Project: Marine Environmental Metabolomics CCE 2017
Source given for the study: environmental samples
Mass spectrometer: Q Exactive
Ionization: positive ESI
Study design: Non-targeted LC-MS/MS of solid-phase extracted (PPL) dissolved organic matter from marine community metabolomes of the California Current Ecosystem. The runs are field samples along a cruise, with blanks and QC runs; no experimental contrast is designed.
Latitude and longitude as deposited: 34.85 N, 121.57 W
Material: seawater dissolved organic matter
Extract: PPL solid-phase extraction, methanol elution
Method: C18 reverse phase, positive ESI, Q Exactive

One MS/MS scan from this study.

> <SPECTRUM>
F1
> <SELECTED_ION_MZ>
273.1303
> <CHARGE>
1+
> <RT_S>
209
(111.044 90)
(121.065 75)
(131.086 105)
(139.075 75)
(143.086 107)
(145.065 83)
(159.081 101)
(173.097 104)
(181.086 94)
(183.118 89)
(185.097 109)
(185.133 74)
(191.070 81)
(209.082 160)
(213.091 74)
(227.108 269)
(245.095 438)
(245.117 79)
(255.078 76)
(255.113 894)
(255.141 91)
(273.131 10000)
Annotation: Small ions: 143.086 C11H11+, 131.086 C10H11+, 121.065 C8H9O+.
